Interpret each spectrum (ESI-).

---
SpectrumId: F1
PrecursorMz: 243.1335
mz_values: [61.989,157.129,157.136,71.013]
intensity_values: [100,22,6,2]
Tentative composition C11H19N2O4-. RT 3.2 min. CE 30.

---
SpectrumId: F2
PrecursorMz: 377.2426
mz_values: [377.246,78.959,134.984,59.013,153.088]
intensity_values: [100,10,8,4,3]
Tentative composition C19H38O5P-. This ion alone may not settle the call. RT 3.2 min. CE 30.
Peak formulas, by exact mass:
59.013 C2H3O2-
78.959 O3P-
134.984 C3H4O4P-
377.246 C19H38O5P- (precursor)

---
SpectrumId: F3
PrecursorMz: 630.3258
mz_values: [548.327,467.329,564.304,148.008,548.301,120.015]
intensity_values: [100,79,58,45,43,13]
Ranked ion formulas (unconfirmed): C27H53NO13P-, score 0.11. RT 3.2 min. CE 30.

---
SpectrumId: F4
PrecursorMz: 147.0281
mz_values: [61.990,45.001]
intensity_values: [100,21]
Composition C5H7O5-; not identified further. This scan alone may not settle the call. Much of the strong signal is not assigned to this ion. RT 3.2 min. CE 30.

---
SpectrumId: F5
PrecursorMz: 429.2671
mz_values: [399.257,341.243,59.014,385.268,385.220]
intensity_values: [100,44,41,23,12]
Losses from the precursor: CH2O to 399.257. Fragments with one fitting formula: 59.014 C2H3O2-. Ranked ion formulas (unconfirmed): C20H37N4O6-, score 0.10. RT 3.2 min. CE 30.

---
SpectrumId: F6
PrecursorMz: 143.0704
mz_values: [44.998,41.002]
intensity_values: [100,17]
Ion C7H11O3-, likely [M-H]- of C7H12O3; structure open. This scan alone may not settle the call. RT 3.2 min. CE 30.
Peak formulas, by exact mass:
41.002 C2HO-
44.998 CHO2- (loss of C6H10O)
Structure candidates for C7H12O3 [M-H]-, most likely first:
5-hydroxy-2,2-dimethyl-3-oxopentanal, CC(C)(C=O)C(=O)CCO (0.12)
6-hydroxy-3-methylhexane-2,4-dione, CC(=O)C(C)C(=O)CCO (0.06)
4,4-dimethyl-5-oxopentanoic acid, CC(C)(C=O)CCC(=O)O (0.04)
4-formylhexanoic acid, CCC(C=O)CCC(=O)O (0.04)
4-propionyl butyric acid, CCC(=O)CCCC(=O)O (0.03)
not listed (0.71)

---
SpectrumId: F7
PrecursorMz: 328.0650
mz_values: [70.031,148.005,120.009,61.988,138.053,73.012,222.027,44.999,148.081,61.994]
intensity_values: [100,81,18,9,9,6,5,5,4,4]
Losses from the precursor: C6H12O6 to 148.005. Fragments with one fitting formula: 70.031 C3H4NO-. RT 3.2 min. CE 30.

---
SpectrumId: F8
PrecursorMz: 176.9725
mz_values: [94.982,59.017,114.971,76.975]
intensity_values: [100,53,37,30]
Reads as inorganic or metal-containing ion. This scan alone may not settle the call. RT 3.2 min. CE 30.

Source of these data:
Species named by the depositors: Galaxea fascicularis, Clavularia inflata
Mass spectrometer: ABI Sciex 6600 TripleTOF
Time: 72 h
Treatment: control (27 °C)
Material: whole coral holobiont
Method: HILIC, negative mode
This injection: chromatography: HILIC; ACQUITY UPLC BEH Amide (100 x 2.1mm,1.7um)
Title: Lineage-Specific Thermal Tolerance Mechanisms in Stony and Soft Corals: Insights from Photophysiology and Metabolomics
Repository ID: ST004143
